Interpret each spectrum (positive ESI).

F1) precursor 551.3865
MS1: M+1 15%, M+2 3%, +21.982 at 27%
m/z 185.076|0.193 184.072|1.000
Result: The ion is C28H57NO7P+. The selected precursor is its M+1 isotope peak. Confidence 0.97. Retention 5.2 min. CE 27.

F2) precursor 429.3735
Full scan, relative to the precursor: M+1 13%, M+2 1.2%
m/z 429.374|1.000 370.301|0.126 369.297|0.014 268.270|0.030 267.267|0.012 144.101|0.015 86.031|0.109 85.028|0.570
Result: Low-mass fragments fit 85.028 C4H5O2+. Formula candidates: C29H49O2+ (47% of fragment height). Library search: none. Retention 5.2 min. CE 27.

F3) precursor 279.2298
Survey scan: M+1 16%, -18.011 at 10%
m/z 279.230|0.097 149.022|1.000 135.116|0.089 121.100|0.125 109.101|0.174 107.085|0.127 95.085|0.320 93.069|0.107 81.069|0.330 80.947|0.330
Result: The ion is C18H31O2+. Some main peaks are unassigned, so the spectrum may be mixed. Retention 5.2 min. CE 27.

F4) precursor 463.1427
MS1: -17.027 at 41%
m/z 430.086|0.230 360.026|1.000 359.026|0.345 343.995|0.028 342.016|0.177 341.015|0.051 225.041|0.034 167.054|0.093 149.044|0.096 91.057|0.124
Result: Reads as siloxane background ion. A better scan would help confirm this. Confidence 0.93. Retention 5.2 min. CE 27.

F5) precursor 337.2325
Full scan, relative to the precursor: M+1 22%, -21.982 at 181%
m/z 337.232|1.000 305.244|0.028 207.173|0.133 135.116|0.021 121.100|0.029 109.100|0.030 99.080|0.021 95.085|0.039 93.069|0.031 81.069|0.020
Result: [M+Na]+ of C18H34O4, probably Dibutyl sebacate, CCCCOC(=O)CCCCCCCCC(=O)OCCCC. This ion alone may not settle the call. Confidence 0.79. Retention 5.2 min. CE 27.
Peaks:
- 81.069: C6H9+
- 93.069: C7H9+
- 95.085: C7H11+
- 99.080: C6H11O+
- 109.100: C8H13+
- 121.100: C9H13+
- 135.116: C10H15+
- 207.173: C14H23O+
- 337.232: C18H34NaO4+ (precursor)

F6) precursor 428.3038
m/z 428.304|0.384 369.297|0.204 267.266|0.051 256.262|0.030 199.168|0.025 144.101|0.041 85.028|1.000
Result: Low-mass fragments fit 85.028 C4H5O2+. Formula candidates: C23H42NO6+ (100% of fragment height). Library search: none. The spectrum may be mixed. Retention 5.2 min. CE 27.

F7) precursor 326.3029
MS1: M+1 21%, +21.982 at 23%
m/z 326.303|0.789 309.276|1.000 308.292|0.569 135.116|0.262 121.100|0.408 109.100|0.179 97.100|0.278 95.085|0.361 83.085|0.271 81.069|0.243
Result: A weak lead: NAE 18:1, C20H39NO2, [M+H]+. Confidence 0.52. Retention 5.2 min. CE 27.
Peaks:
- 81.069: C6H9+
- 83.085: C6H11+
- 95.085: C7H11+
- 97.100: C7H13+
- 109.100: C8H13+
- 121.100: C9H13+
- 135.116: C10H15+
- 308.292: C20H38NO+ (loss of H2O)
- 309.276: C20H37O2+ (loss of NH3)
- 326.303: C20H40NO2+ (precursor)

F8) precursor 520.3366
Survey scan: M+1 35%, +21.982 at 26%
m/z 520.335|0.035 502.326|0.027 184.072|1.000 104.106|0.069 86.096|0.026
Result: A weak lead: LPC 18:2, C26H50NO7P, [M+H]+. Confidence 0.66. Retention 5.2 min. CE 27.
Peaks:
- 104.106: C5H14NO+
- 184.072: C5H15NO4P+
- 520.335: C26H51NO7P+ (precursor)

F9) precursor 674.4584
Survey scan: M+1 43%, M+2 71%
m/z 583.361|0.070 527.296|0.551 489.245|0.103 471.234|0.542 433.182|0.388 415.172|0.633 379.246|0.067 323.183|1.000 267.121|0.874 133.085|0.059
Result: [M+NH4]+ of C39H60O8, probably CC(C)(C)c1cc(CCC(=O)OCC(CO)(CO)COC(=O)CCc2cc(C(C)(C)C)c(O)c(C(C)(C)C)c2)cc(C(C)(C)C)c1O. Confidence 0.75. Retention 5.2 min. CE 27.
Peaks:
- 267.121: C14H19O5+
- 323.183: C18H27O5+
- 379.246: C22H35O5+
- 433.182: C23H29O8+
- 489.245: C27H37O8+
Chance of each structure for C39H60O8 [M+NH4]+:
- CC(C)(C)c1cc(CCC(=O)OCC(CO)(CO)COC(=O)CCc2cc(C(C)(C)C)c(O)c(C(C)(C)C)c2)cc(C(C)(C)C)c1O 75%
- something else 25%

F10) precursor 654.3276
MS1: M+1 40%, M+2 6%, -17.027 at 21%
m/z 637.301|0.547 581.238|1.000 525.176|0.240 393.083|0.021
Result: Tentative composition C33H54NO8P2+. Confidence 0.58. Retention 5.3 min. CE 27.
Peaks:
- 525.176: C25H35O8P2+
- 581.238: C29H43O8P2+ (loss of C4H11N)
- 637.301: C33H51O8P2+ (loss of NH3)
Chance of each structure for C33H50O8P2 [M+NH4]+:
- CC(C)(C)c1ccc(OP2(=O)OCC3(CO2)COP(=O)(Oc2ccc(C(C)(C)C)cc2C(C)(C)C)OC3)c(C(C)(C)C)c1 33%
- something else 67%

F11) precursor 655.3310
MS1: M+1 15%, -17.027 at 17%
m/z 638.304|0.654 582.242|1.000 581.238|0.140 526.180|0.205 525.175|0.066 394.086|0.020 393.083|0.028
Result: Losses from the precursor: NH3 to 638.304. Formula candidates: C34H47N4O9+ (88% of fragment height); C37H46F3N2O5+ (88% of fragment height); C40H45F2N2O4+ (88% of fragment height). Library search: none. Retention 5.3 min. CE 27.

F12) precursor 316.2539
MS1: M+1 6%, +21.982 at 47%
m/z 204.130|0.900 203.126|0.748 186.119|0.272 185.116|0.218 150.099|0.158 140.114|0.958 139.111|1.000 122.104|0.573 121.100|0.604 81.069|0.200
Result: Tentatively Dibutyl sebacate, CCCCOC(=O)CCCCCCCCC(=O)OCCCC (C18H34O4, [M+H]+). The selected precursor is its M+1 isotope peak. Confidence 0.69. Retention 5.3 min. CE 27.

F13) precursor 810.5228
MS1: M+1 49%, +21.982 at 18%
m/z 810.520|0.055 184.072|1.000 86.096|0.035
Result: C44H77NO10P+; most likely C44H76NO10P as [M+H]+. No structure assigned. Confidence 0.88. Retention 5.3 min. CE 27.
Peaks:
- 184.072: C5H15NO4P+
- 810.520: C44H77NO10P+ (precursor)
Chance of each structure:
- CCCCCCCCCCCCCCCC(=O)OCC(COP(=O)([O-])OCC[N+](C)(C)C)OC(=O)CCCC=CCC1C=CC(=O)C1=CC1OC1CCCCC as [M+H]+ 4%
- CCCCCC=CC=CC(=O)CCCCCCCC(=O)OC(COC(=O)CCCCCCCCc1oc(CCC)c(C)c1C)COP(=O)(O)OCC[N+](C)(C)C as [M+H]+ 3%
- CCC=CCC(O)C=CC=CCCCCCCCC(=O)OC(COC(=O)CCCCCCCCc1oc(CCC)c(C)c1C)COP(=O)(O)OCC[N+](C)(C)C as [M+H]+ 3%
- CCC=CCC(O)C=CC=CCCCCCCCC(=O)OCC(COP(=O)(O)OCC[N+](C)(C)C)OC(=O)CCCCCCCCc1oc(CCC)c(C)c1C as [M+H]+ 3%
- something else 87%

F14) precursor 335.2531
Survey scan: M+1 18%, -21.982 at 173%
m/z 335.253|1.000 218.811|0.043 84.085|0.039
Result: The ion is C19H36NaO3+. This ion alone may not settle the call. Retention 5.3 min. CE 27.

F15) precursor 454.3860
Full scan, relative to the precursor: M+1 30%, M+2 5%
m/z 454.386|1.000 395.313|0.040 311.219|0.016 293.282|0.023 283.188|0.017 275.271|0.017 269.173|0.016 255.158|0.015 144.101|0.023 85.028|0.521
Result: A weak lead: CAR 20:1, C27H52NO4, [M]+. Confidence 0.61. Retention 5.3 min. CE 27.
Peaks:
- 85.028: C4H5O2+
- 144.101: C7H14NO2+
- 293.282: C20H37O+
- 395.313: C24H43O4+ (loss of C3H9N)
- 454.386: C27H52NO4+ (precursor)

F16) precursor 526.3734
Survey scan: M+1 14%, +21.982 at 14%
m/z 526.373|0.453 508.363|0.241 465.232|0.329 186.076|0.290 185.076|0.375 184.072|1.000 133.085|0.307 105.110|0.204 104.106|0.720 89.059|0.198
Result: Low-mass fragments fit 104.106 C5H14NO+, 89.059 C4H9O2+. Formula: undetermined. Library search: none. Retention 5.3 min. CE 27.

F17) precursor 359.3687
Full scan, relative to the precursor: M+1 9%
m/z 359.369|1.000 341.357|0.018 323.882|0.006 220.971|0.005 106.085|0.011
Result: Tentative composition C22H48NO2+. The selected precursor is its M+1 isotope peak. Retention 5.3 min. CE 27.

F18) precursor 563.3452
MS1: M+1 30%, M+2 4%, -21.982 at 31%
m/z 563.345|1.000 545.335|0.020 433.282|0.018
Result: C29H52N2NaO5S+; most likely C29H52N2O5S as [M+Na]+. No structure assigned. This ion alone may not settle the call. Confidence 0.84. Retention 5.3 min. CE 27.
Peaks:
- 545.335: C29H50N2NaO4S+ (loss of H2O)
- 563.345: C29H52N2NaO5S+ (precursor)

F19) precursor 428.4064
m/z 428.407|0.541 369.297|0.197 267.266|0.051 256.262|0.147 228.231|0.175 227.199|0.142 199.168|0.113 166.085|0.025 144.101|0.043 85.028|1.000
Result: Tentative composition C26H54NO3+. Confidence 0.78. The spectrum may be mixed. Retention 5.3 min. CE 27.
Peaks:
- 85.028: C4H5O2+
- 144.101: C7H14NO2+
- 199.168: C12H23O2+
- 227.199: C14H27O2+
- 228.231: C14H30NO+
- 256.262: C16H34NO+
- 267.266: C18H35O+
- 428.407: C26H54NO3+ (precursor)
Chance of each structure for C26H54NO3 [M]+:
- CCCCCCCCCCCCCCCCCCCOC(=O)CC(O)C[N+](C)(C)C (in silico) 5%
- CCCCCCCCCCCCCCCCCCCOC(CC(=O)O)C[N+](C)(C)C (in silico) 5%
- something else 90%

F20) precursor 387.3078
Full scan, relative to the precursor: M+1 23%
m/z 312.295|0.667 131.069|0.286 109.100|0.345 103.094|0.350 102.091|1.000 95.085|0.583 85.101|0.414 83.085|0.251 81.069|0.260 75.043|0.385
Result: Tentative composition C22H43O5+. Confidence 0.83. Retention 5.3 min. CE 27.
Peaks:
- 75.043: C3H7O2+
- 81.069: C6H9+
- 83.085: C6H11+
- 85.101: C6H13+
- 95.085: C7H11+
- 109.100: C8H13+
- 131.069: C6H11O3+

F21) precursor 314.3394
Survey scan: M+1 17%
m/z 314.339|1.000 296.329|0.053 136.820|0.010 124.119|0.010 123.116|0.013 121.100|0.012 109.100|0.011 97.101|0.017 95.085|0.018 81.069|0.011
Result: Tentative composition C20H44NO+. A better scan would help confirm this. Confidence 0.78. Retention 5.3 min. CE 27.
Peaks:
- 81.069: C6H9+
- 95.085: C7H11+
- 97.101: C7H13+
- 109.100: C8H13+
- 123.116: C9H15+
- 296.329: C20H42N+ (loss of H2O)
- 314.339: C20H44NO+ (precursor)

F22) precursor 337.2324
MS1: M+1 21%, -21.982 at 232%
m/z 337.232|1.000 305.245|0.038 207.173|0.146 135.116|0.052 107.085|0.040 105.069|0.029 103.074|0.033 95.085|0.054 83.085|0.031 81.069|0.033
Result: Tentative composition C18H34NaO4+. A better scan would help confirm this. Confidence 0.68. Retention 5.3 min. CE 27.
Peaks:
- 81.069: C6H9+
- 83.085: C6H11+
- 95.085: C7H11+
- 103.074: C5H11O2+
- 105.069: C8H9+
- 107.085: C8H11+
- 135.116: C10H15+
- 207.173: C14H23O+
- 337.232: C18H34NaO4+ (precursor)

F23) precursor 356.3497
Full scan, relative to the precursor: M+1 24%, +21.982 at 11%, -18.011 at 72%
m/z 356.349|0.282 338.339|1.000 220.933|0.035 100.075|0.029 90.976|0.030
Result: The ion is C22H46NO2+. A better scan would help confirm this. Confidence 0.97. Retention 5.3 min. CE 27.
Peaks:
- 338.339: C22H44NO+ (loss of H2O)
- 356.349: C22H46NO2+ (precursor)

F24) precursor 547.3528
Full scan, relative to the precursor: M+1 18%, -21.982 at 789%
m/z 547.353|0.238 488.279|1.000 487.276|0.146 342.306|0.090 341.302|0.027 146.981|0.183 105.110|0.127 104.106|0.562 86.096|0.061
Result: Tentative composition C26H54NNaO7P+. The selected precursor is its M+1 isotope peak. Retention 5.3 min. CE 27.

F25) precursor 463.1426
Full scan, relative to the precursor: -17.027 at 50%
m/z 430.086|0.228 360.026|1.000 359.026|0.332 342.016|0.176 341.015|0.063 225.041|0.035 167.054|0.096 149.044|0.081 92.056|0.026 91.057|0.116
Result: Reads as siloxane background ion. A better scan would help confirm this. Confidence 0.93. Retention 5.3 min. CE 27.

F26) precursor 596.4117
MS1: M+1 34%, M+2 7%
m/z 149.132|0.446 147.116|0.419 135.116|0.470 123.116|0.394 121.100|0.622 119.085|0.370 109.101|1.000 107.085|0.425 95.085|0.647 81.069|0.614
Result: Tentative composition C33H58NO8+. Confidence 0.67. Retention 5.3 min. CE 27.
Peaks:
- 81.069: C6H9+
- 95.085: C7H11+
- 107.085: C8H11+
- 109.101: C8H13+
- 119.085: C9H11+
- 121.100: C9H13+
- 123.116: C9H15+
- 135.116: C10H15+
- 147.116: C11H15+
- 149.132: C11H17+

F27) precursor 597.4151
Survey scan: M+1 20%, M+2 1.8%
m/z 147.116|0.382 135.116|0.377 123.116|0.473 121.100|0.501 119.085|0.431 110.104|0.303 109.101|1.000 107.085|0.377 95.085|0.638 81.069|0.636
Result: Formula candidates: C37H57O6+ (88% of fragment height). Top candidate: [M+H]+ of C37H56O6. Assuming C37H57O6+: fragments: 147.116 C11H15+, 135.116 C10H15+, 123.116 C9H15+, 121.100 C9H13+, 119.085 C9H11+, 109.101 C8H13+, 107.085 C8H11+, 95.085 C7H11+, 81.069 C6H9+. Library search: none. Retention 5.4 min. CE 27.

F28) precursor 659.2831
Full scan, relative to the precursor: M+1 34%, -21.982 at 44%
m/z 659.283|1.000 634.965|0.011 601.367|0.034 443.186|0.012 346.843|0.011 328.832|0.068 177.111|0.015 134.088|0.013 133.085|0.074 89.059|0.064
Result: Low-mass fragments fit 89.059 C4H9O2+. Formula: undetermined. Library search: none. Retention 5.4 min. CE 27.

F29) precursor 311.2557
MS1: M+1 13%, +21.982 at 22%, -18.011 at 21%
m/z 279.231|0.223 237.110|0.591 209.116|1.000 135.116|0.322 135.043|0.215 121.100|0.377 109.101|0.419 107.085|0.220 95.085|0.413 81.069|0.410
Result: The ion is C19H35O3+. Confidence 0.99. Retention 5.4 min. CE 27.
Peaks:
- 81.069: C6H9+
- 95.085: C7H11+
- 107.085: C8H11+
- 109.101: C8H13+
- 121.100: C9H13+
- 135.116: C10H15+
- 279.231: C18H31O2+ (loss of CH4O)

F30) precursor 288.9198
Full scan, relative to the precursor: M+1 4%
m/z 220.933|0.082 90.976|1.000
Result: Reads as inorganic or metal-containing ion. Confidence 0.65. Retention 5.4 min. CE 27.

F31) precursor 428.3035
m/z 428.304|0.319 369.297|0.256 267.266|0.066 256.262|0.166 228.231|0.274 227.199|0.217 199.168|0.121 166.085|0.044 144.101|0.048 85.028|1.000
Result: Low-mass fragments fit 85.028 C4H5O2+. Formula candidates: C23H42NO6+ (100% of fragment height). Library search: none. The spectrum may be mixed. Retention 5.4 min. CE 27.

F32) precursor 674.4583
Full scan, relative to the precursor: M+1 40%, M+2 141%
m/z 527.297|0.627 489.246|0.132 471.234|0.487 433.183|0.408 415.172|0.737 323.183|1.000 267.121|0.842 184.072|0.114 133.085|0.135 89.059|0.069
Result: [M+NH4]+ of C39H60O8, probably CC(C)(C)c1cc(CCC(=O)OCC(CO)(CO)COC(=O)CCc2cc(C(C)(C)C)c(O)c(C(C)(C)C)c2)cc(C(C)(C)C)c1O. Confidence 0.74. Retention 5.4 min. CE 27.
Peaks:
- 267.121: C14H19O5+
- 323.183: C18H27O5+
- 433.183: C23H29O8+
- 489.246: C27H37O8+
Chance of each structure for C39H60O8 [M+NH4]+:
- CC(C)(C)c1cc(CCC(=O)OCC(CO)(CO)COC(=O)CCc2cc(C(C)(C)C)c(O)c(C(C)(C)C)c2)cc(C(C)(C)C)c1O 74%
- something else 26%

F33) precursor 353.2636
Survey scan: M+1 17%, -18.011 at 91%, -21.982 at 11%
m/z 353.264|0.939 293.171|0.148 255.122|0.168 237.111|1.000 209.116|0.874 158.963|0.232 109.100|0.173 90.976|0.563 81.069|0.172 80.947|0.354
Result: Low-mass fragments fit 109.100 C8H13+, 81.069 C6H9+. Formula: undetermined. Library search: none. Retention 5.4 min. CE 27.

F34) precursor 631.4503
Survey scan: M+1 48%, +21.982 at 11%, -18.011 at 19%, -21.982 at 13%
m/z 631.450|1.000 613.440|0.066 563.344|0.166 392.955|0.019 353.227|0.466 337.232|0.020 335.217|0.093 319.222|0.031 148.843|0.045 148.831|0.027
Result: Tentative composition C36H64NaO7+. A better scan would help confirm this. Confidence 0.72. Retention 5.4 min. CE 27.
Peaks:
- 337.232: C18H34NaO4+
- 353.227: C18H34NaO5+
- 613.440: C36H62NaO6+ (loss of H2O)
- 631.450: C36H64NaO7+ (precursor)

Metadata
Species: Helicoverpa armigera
Acquired on: Thermo Fusion Tribrid Orbitrap
Study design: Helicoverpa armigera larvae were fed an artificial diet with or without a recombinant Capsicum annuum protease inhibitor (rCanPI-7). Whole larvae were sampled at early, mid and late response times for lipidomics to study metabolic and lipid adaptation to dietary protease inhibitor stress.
Material: whole larvae
Time: early response (0.5-6 h)
Medium: artificial diet
Method: positive mode
Treatment: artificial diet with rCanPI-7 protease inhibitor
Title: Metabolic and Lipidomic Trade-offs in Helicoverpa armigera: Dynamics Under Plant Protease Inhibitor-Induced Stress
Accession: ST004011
